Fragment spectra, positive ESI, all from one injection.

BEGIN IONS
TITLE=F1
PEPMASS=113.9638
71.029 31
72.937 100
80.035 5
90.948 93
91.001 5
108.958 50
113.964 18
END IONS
Probably not a sample metabolite as such: iron adduct ion, FeC2H4NO+. (p = 0.97). tR 10.6 min.

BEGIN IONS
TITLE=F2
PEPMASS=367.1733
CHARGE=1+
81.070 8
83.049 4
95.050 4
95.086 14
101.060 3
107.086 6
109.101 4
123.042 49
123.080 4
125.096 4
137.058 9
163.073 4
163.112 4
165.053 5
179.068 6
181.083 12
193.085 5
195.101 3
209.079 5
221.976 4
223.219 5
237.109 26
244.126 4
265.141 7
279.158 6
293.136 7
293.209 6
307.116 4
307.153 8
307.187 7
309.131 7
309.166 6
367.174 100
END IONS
Likely formula C17H28O7 ([M+Na]+, ion C17H28NaO7+). (p = 0.85). tR 10.1 min.
Annotated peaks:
  m/z 367.174 precursor
  m/z 309.131 C14H22NaO6+
  m/z 307.153 C15H24NaO5+
  m/z 307.116 C14H20NaO6+
  m/z 293.136 C14H22NaO5+
  m/z 279.158 C14H24NaO4+
  m/z 265.141 C13H22NaO4+
  m/z 237.109 C11H18NaO4+
  m/z 209.079 C9H14NaO4+
  m/z 193.085 C9H14NaO3+
  m/z 181.083 C8H14NaO3+
  m/z 179.068 C8H12NaO3+
  m/z 165.053 C7H10NaO3+
  m/z 163.112 C11H15O+
  m/z 163.073 C8H12NaO2+
  m/z 137.058 C6H10NaO2+
  m/z 125.096 C8H13O+
  m/z 123.080 C8H11O+
  m/z 123.042 C5H8NaO2+
  m/z 109.101 C8H13+
  m/z 107.086 C8H11+
  m/z 101.060 C5H9O2+
  m/z 95.086 C7H11+
  m/z 95.050 C6H7O+
  m/z 83.049 C5H7O+
  m/z 81.070 C6H9+

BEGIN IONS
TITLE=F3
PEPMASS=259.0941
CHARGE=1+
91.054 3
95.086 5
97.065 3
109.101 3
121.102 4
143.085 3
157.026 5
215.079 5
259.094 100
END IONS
Tentative composition C13H16NaO4+. (p = 0.73). tR 10.3 min.
Annotated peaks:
  m/z 259.094 precursor
  m/z 157.026 C8H6NaO2+
  m/z 121.102 C9H13+
  m/z 109.101 C8H13+
  m/z 97.065 C6H9O+
  m/z 95.086 C7H11+
  m/z 91.054 C7H7+

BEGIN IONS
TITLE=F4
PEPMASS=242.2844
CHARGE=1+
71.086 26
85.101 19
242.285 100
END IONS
Ion formula C16H36N+; adduct and structure open. (p = 1.00). tR 10.6 min.
Annotated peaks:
  m/z 242.285 precursor
  m/z 85.101 C6H13+
  m/z 71.086 C5H11+

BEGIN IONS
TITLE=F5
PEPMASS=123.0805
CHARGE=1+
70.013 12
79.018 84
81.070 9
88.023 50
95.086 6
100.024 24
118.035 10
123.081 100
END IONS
Likely formula C8H10O ([M+H]+, ion C8H11O+). tR 10.6 min.

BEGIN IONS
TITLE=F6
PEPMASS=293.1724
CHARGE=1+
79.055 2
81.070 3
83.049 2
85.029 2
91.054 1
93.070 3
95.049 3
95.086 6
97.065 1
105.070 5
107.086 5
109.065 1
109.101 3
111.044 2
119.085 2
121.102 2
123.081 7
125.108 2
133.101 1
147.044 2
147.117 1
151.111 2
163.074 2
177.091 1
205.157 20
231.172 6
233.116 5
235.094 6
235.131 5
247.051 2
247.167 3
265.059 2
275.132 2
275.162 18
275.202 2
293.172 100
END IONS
Likely formula C15H26O4 ([M+Na]+, ion C15H26NaO4+). A better scan would help confirm this. (p = 0.73). tR 10.2 min.
Annotated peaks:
  m/z 293.172 precursor
  m/z 275.162 C15H24NaO3+
  m/z 247.167 C14H24NaO2+
  m/z 235.131 C12H20NaO3+
  m/z 235.094 C11H16NaO4+
  m/z 233.116 C12H18NaO3+
  m/z 231.172 C14H24NaO+
  m/z 205.157 C12H22NaO+
  m/z 163.074 C8H12NaO2+
  m/z 151.111 C10H15O+
  m/z 147.117 C11H15+
  m/z 133.101 C10H13+
  m/z 123.081 C8H11O+
  m/z 121.102 C9H13+
  m/z 119.085 C9H11+
  m/z 111.044 C6H7O2+
  m/z 109.101 C8H13+
  m/z 109.065 C7H9O+
  m/z 107.086 C8H11+
  m/z 105.070 C8H9+
  m/z 97.065 C6H9O+
  m/z 95.086 C7H11+
  m/z 95.049 C6H7O+
  m/z 93.070 C7H9+
  m/z 91.054 C7H7+
  m/z 85.029 C4H5O2+
  m/z 83.049 C5H7O+
  m/z 81.070 C6H9+
  m/z 79.055 C6H7+

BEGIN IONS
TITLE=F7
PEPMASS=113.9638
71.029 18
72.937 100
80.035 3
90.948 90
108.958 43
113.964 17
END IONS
Probably not a sample metabolite as such: iron adduct ion, FeC2H4NO+. (p = 0.97). tR 10.1 min.

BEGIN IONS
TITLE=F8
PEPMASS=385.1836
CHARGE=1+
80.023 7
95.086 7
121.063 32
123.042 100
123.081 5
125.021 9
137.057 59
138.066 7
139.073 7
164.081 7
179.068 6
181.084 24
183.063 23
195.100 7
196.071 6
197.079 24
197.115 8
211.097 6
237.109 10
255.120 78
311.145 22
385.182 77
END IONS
Tentative composition C17H30NaO8+. (p = 0.60). tR 10.3 min.
Annotated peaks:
  m/z 385.182 precursor
  m/z 255.120 C11H20NaO5+
  m/z 237.109 C11H18NaO4+
  m/z 211.097 C11H15O4+
  m/z 197.115 C9H18NaO3+
  m/z 197.079 C8H14NaO4+
  m/z 195.100 C9H16NaO3+
  m/z 183.063 C7H12NaO4+
  m/z 181.084 C8H14NaO3+
  m/z 179.068 C8H12NaO3+
  m/z 139.073 C6H12NaO2+
  m/z 137.057 C6H10NaO2+
  m/z 125.021 C4H6NaO3+
  m/z 123.081 C8H11O+
  m/z 123.042 C5H8NaO2+
  m/z 121.063 C6H10NaO+
  m/z 95.086 C7H11+

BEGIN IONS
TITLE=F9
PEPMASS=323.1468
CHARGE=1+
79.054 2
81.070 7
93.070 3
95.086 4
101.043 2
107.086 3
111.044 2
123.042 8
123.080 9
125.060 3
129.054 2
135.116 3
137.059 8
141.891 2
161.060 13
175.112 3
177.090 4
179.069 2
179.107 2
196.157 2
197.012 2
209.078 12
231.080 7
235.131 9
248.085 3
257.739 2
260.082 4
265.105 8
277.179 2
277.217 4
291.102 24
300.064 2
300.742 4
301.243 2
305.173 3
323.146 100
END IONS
Tentative composition C15H24NaO6+. (p = 0.59). tR 10.2 min.
Annotated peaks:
  m/z 323.146 precursor
  m/z 265.105 C12H18NaO5+
  m/z 235.131 C12H20NaO3+
  m/z 209.078 C9H14NaO4+
  m/z 179.107 C11H15O2+
  m/z 179.069 C8H12NaO3+
  m/z 177.090 C11H13O2+
  m/z 175.112 C12H15O+
  m/z 161.060 C10H9O2+
  m/z 137.059 C8H9O2+
  m/z 135.116 C10H15+
  m/z 129.054 C6H9O3+
  m/z 125.060 C7H9O2+
  m/z 123.080 C8H11O+
  m/z 123.042 C5H8NaO2+
  m/z 111.044 C6H7O2+
  m/z 107.086 C8H11+
  m/z 95.086 C7H11+
  m/z 93.070 C7H9+
  m/z 81.070 C6H9+
  m/z 79.054 C6H7+

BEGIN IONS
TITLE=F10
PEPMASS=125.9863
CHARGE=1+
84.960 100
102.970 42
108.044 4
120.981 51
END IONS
Probably not a sample metabolite as such: calcium adduct ion, CaC3H4NO2+. (p = 0.65). tR 10.3 min.

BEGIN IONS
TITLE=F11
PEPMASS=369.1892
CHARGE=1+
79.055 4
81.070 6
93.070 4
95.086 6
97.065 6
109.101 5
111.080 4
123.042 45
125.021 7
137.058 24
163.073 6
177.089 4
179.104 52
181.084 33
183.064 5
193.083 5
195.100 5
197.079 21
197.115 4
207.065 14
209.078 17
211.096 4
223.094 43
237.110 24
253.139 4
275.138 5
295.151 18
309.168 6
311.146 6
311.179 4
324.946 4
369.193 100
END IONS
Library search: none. Candidate ion formulas, none certain: C17H30NaO7+, score 0.09. Neutral losses: C2H4O2 to 309.168. By mass alone: 109.101 C8H13+, 95.086 C7H11+, 93.070 C7H9+, 81.070 C6H9+, 79.055 C6H7+. tR 10.1 min.

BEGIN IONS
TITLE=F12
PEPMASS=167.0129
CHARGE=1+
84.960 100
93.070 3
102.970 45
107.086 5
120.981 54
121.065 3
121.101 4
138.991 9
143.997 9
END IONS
Reads as inorganic or metal-containing ion. (p = 0.80). tR 10.2 min.

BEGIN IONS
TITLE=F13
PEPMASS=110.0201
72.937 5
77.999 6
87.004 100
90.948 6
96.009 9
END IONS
Probably not a sample metabolite as such: magnesium adduct ion, MgC2H4N3O+. (p = 0.92). tR 10.2 min.

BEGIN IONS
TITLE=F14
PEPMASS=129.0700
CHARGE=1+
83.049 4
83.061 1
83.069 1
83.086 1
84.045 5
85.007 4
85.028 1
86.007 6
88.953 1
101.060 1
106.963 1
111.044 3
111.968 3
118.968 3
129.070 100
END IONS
Tentative composition C10H9+. tR 10.2 min.

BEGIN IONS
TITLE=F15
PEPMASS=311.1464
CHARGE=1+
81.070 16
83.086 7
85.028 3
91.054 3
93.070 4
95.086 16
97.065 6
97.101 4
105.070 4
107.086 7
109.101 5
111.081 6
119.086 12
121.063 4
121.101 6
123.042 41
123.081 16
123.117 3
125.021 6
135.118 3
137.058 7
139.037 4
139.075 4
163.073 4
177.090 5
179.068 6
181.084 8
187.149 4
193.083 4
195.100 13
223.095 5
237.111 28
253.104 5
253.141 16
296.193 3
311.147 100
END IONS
Likely formula C14H24O6 ([M+Na]+, ion C14H24NaO6+). (p = 0.75). tR 10.2 min.
Annotated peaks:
  m/z 311.147 precursor
  m/z 253.141 C12H22NaO4+
  m/z 253.104 C11H18NaO5+
  m/z 237.111 C11H18NaO4+
  m/z 223.095 C10H16NaO4+
  m/z 195.100 C9H16NaO3+
  m/z 193.083 C9H14NaO3+
  m/z 181.084 C8H14NaO3+
  m/z 179.068 C8H12NaO3+
  m/z 177.090 C9H14NaO2+
  m/z 163.073 C8H12NaO2+
  m/z 139.075 C8H11O2+
  m/z 139.037 C5H8NaO3+
  m/z 137.058 C6H10NaO2+
  m/z 135.118 C10H15+
  m/z 125.021 C4H6NaO3+
  m/z 123.117 C9H15+
  m/z 123.081 C8H11O+
  m/z 123.042 C5H8NaO2+
  m/z 121.101 C9H13+
  m/z 121.063 C6H10NaO+
  m/z 119.086 C9H11+
  m/z 111.081 C7H11O+
  m/z 109.101 C8H13+
  m/z 107.086 C8H11+
  m/z 105.070 C8H9+
  m/z 97.101 C7H13+
  m/z 97.065 C6H9O+
  m/z 95.086 C7H11+
  m/z 93.070 C7H9+
  m/z 91.054 C7H7+
  m/z 85.028 C4H5O2+
  m/z 83.086 C6H11+
  m/z 81.070 C6H9+

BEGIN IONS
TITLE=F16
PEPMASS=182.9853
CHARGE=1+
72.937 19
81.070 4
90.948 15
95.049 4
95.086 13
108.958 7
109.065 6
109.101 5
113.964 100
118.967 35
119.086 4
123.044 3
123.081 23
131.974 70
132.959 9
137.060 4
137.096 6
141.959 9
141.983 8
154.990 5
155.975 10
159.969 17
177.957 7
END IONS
Reads as inorganic or metal-containing ion. (p = 0.80). tR 10.2 min.

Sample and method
Acquired on: Q Exactive
Run type: blank
Method: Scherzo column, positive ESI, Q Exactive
Data set: Tomato Endophyte Positive Mode
